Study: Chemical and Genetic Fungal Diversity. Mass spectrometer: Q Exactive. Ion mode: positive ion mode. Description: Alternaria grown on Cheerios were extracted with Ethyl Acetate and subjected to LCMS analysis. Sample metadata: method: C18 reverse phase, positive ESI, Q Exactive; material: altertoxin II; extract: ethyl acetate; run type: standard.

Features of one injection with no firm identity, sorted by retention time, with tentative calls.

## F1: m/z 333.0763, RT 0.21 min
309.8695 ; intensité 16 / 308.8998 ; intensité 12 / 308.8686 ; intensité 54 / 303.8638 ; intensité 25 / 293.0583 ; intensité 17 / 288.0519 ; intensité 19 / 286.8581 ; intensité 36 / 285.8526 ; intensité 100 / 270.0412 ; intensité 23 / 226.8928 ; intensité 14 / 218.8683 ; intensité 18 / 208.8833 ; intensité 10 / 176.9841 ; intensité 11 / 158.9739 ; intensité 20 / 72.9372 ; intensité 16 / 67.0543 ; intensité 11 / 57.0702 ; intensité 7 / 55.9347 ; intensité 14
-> Ion formula probably C20H13O5+. The call may need more than this one scan. Much of the strong signal is not assigned to this ion.

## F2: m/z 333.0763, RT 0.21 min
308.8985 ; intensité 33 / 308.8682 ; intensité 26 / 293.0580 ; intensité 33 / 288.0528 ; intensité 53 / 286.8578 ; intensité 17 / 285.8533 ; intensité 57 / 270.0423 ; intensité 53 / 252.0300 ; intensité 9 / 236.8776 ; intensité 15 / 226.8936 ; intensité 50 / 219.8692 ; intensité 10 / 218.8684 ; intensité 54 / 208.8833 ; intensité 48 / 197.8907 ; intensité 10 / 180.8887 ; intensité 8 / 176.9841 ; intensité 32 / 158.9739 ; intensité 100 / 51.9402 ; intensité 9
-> Ion formula probably C20H13O5+. The call may need more than this one scan. Much of the strong signal is not assigned to this ion.

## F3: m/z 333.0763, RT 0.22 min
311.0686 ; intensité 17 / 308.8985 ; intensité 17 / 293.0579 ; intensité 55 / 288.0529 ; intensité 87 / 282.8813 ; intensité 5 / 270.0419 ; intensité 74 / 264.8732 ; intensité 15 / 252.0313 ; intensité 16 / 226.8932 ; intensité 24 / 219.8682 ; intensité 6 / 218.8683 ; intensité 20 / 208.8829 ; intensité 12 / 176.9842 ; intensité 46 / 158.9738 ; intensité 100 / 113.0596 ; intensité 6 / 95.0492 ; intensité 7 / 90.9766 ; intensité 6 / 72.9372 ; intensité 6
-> Ion formula probably C20H13O5+. The call may need more than this one scan. Much of the strong signal is not assigned to this ion.

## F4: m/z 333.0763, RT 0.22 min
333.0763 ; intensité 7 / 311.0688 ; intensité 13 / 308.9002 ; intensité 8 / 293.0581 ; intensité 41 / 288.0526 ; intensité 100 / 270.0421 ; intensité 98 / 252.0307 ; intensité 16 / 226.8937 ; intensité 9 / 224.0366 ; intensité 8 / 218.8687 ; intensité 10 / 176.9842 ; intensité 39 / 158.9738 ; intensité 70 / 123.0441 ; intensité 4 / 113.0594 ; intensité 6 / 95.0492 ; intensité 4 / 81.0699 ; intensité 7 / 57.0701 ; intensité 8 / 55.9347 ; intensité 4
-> Ion formula probably C20H13O5+. The call may need more than this one scan. Much of the strong signal is not assigned to this ion.

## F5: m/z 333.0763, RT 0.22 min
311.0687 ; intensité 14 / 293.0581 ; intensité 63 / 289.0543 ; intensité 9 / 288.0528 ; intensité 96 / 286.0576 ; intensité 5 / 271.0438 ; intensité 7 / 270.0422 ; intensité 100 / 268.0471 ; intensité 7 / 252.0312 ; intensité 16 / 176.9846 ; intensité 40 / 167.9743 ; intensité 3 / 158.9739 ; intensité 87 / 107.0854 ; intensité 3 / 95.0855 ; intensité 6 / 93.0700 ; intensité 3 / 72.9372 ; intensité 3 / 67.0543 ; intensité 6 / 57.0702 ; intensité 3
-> Ion formula probably C20H13O5+. The call may need more than this one scan. Much of the strong signal is not assigned to this ion.

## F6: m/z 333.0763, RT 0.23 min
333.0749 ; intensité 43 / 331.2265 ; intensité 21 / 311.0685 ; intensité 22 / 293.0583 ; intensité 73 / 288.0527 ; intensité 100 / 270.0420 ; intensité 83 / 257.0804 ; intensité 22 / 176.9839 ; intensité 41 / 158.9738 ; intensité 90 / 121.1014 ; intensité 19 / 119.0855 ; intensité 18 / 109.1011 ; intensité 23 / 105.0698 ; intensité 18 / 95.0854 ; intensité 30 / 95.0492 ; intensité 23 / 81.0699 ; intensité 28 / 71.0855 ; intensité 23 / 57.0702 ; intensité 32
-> Ion formula probably C20H13O5+. The call may need more than this one scan. Much of the strong signal is not assigned to this ion.

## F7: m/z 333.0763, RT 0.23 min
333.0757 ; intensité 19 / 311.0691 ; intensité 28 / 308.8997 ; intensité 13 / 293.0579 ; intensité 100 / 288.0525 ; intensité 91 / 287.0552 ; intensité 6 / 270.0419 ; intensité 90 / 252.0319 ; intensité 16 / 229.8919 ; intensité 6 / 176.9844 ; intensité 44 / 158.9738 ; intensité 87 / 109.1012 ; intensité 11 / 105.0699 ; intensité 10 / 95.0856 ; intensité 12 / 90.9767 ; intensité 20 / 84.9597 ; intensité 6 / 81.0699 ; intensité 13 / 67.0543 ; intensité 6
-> Ion formula probably C20H13O5+. The call may need more than this one scan. Much of the strong signal is not assigned to this ion.

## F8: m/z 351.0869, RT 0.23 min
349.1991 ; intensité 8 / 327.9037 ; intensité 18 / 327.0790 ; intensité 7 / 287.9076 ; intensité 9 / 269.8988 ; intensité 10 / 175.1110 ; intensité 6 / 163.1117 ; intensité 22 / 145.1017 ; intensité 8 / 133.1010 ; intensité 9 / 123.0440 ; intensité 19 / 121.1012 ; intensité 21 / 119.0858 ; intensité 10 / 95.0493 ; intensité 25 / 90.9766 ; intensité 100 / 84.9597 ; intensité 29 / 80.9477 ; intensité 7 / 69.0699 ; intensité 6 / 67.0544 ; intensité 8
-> Small ions: 145.1017 C11H13+, 133.1010 C10H13+, 121.1012 C9H13+, 119.0858 C9H11+, 95.0493 C6H7O+, 69.0699 C5H9+, 67.0544 C5H7+. No confident formula. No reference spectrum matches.

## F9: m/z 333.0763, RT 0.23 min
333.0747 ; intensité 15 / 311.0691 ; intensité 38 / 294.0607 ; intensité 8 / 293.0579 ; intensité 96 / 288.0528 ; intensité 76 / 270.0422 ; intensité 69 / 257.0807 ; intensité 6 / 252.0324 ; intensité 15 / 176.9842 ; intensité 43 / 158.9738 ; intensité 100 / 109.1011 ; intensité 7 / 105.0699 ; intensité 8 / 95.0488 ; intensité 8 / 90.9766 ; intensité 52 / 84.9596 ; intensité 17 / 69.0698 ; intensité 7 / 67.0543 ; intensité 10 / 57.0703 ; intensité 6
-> Ion formula probably C20H13O5+. The call may need more than this one scan. Much of the strong signal is not assigned to this ion.

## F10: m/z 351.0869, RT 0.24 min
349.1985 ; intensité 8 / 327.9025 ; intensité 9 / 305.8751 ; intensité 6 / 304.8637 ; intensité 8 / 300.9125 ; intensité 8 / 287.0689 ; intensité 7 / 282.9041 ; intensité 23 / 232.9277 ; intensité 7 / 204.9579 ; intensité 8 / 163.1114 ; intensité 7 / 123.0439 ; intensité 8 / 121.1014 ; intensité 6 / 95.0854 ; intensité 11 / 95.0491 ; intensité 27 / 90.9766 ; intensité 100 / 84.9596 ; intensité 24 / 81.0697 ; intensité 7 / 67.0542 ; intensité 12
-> Small ions: 121.1014 C9H13+, 95.0854 C7H11+, 81.0697 C6H9+, 67.0542 C5H7+. No confident formula. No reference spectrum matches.

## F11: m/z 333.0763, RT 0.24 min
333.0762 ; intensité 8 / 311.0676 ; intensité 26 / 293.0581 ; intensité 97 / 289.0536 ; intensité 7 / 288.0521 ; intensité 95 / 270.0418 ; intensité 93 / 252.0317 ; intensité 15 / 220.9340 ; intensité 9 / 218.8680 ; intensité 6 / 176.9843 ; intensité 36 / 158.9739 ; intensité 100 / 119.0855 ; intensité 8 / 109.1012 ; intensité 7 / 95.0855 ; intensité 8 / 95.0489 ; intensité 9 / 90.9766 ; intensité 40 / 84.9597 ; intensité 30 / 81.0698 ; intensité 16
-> Ion formula probably C20H13O5+. The call may need more than this one scan. Much of the strong signal is not assigned to this ion.

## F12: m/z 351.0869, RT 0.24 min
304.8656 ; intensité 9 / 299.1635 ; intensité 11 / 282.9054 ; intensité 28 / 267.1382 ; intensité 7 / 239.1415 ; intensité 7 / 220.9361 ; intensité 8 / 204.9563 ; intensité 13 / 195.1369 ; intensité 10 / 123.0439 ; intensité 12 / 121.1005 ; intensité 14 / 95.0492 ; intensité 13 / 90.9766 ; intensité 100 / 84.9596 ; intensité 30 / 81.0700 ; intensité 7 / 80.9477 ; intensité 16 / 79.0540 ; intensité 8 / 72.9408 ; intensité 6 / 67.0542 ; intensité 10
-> Small ions: 121.1005 C9H13+, 95.0492 C6H7O+, 81.0700 C6H9+, 79.0540 C6H7+, 67.0542 C5H7+. No confident formula. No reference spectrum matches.

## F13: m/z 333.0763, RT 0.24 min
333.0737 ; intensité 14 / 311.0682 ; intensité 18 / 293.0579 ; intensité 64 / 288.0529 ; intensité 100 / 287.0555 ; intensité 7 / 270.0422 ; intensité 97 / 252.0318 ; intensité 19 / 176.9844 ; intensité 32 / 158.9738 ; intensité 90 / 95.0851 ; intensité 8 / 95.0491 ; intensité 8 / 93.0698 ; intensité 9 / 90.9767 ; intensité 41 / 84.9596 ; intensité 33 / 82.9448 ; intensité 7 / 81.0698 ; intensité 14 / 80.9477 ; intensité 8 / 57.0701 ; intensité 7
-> Ion formula probably C20H13O5+. The call may need more than this one scan. Much of the strong signal is not assigned to this ion.

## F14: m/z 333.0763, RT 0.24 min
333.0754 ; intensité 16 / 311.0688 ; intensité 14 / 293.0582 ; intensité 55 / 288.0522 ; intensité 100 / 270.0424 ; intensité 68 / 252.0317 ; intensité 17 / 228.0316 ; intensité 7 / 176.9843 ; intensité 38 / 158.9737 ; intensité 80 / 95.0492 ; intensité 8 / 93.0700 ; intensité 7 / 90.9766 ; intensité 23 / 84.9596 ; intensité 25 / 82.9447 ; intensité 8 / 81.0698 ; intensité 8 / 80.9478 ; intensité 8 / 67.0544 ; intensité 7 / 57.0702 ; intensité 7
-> Ion formula probably C20H13O5+. The call may need more than this one scan. Much of the strong signal is not assigned to this ion.

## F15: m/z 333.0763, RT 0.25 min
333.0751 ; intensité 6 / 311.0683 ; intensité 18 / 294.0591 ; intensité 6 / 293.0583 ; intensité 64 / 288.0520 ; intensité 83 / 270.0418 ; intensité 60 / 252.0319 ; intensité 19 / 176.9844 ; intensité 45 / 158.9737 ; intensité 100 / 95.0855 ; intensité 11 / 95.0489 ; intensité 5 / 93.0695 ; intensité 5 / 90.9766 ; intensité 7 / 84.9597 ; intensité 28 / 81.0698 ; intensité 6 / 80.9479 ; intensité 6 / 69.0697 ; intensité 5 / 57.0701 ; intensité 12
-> Ion formula probably C20H13O5+. The call may need more than this one scan. Much of the strong signal is not assigned to this ion.

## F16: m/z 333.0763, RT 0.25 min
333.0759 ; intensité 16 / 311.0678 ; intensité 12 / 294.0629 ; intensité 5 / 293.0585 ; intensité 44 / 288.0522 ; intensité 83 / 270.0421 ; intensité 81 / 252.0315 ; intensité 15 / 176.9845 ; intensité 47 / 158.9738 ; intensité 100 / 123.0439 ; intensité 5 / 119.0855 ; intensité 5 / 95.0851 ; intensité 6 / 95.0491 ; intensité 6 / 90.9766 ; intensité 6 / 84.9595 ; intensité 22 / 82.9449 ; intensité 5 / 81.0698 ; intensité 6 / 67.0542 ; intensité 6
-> Ion formula probably C20H13O5+. The call may need more than this one scan. Much of the strong signal is not assigned to this ion.

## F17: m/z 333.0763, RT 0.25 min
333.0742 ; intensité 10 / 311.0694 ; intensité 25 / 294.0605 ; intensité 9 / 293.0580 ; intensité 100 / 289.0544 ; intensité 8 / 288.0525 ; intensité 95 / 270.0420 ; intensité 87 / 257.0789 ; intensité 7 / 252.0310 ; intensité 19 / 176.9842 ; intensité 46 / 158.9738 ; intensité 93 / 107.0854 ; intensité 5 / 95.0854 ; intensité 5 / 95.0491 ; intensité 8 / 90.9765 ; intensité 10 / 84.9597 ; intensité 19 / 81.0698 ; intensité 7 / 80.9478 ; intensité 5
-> Ion formula probably C20H13O5+. The call may need more than this one scan. Much of the strong signal is not assigned to this ion.

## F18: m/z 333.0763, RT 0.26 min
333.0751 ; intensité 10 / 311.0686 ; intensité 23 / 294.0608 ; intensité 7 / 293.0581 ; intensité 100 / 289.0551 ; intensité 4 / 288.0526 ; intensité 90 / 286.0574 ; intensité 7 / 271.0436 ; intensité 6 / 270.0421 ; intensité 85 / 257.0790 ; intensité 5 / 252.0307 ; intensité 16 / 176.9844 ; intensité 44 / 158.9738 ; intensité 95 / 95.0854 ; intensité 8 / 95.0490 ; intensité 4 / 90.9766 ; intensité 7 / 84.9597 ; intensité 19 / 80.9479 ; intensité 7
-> Ion formula probably C20H13O5+. The call may need more than this one scan. Much of the strong signal is not assigned to this ion.

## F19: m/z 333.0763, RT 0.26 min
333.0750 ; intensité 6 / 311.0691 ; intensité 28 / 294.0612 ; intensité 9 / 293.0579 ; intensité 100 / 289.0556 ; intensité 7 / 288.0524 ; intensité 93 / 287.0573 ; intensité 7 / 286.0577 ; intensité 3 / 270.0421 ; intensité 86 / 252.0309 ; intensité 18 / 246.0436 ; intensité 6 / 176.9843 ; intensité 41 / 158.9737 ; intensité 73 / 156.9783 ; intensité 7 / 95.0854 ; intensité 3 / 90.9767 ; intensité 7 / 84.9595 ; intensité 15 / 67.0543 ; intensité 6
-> Ion formula probably C20H13O5+. The call may need more than this one scan. Much of the strong signal is not assigned to this ion.

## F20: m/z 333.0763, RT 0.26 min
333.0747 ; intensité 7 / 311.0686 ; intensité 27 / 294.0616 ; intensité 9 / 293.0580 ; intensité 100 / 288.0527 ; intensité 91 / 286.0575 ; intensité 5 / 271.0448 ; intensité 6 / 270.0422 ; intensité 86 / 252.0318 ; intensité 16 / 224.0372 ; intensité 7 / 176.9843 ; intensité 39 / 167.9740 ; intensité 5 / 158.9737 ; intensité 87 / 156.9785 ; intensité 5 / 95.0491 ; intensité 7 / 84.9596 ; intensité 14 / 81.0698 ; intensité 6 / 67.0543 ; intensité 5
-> Ion formula probably C20H13O5+. The call may need more than this one scan. Much of the strong signal is not assigned to this ion.

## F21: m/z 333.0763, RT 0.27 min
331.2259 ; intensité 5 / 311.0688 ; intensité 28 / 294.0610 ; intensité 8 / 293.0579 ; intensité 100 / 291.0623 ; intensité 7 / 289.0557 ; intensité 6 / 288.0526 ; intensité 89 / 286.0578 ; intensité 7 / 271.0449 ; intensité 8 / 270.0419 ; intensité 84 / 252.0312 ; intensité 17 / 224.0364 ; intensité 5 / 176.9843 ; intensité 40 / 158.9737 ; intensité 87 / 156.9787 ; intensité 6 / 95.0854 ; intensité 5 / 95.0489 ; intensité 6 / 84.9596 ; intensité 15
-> Ion formula probably C20H13O5+. The call may need more than this one scan. Much of the strong signal is not assigned to this ion.

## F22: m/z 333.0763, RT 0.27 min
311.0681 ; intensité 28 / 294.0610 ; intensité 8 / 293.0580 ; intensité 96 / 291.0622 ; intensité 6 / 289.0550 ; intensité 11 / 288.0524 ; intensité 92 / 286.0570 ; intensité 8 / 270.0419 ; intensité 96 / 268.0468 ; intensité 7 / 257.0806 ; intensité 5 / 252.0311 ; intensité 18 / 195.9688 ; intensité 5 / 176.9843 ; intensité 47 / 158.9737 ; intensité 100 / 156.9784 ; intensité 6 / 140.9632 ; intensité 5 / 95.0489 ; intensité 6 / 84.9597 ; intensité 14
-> Ion formula probably C20H13O5+. The call may need more than this one scan. Much of the strong signal is not assigned to this ion.

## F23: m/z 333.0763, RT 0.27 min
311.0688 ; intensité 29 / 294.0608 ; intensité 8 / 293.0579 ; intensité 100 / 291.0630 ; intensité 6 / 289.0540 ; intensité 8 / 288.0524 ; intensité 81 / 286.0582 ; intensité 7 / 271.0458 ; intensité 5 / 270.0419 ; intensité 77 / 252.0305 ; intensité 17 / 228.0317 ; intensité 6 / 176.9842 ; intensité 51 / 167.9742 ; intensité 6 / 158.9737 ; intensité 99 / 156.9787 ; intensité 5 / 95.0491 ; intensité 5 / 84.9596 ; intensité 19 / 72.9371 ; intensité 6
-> Ion formula probably C20H13O5+. The call may need more than this one scan. Much of the strong signal is not assigned to this ion.

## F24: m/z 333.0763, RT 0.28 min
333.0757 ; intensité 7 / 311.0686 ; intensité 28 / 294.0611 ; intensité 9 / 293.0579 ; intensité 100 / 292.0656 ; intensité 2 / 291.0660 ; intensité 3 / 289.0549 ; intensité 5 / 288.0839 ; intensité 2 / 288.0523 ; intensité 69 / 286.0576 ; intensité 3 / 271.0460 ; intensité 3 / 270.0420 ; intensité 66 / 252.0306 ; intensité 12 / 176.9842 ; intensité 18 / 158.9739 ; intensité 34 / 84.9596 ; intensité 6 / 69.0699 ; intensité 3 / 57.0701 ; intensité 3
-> Ion formula probably C20H13O5+. The call may need more than this one scan. Much of the strong signal is not assigned to this ion.

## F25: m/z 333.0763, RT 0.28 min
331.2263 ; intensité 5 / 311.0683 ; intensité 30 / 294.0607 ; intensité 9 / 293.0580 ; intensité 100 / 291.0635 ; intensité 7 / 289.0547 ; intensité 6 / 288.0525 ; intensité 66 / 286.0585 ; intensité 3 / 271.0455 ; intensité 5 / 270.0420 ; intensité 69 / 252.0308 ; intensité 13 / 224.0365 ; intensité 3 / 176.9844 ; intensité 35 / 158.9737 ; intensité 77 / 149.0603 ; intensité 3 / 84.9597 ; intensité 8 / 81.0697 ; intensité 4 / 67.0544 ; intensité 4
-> Ion formula probably C20H13O5+. The call may need more than this one scan. Much of the strong signal is not assigned to this ion.
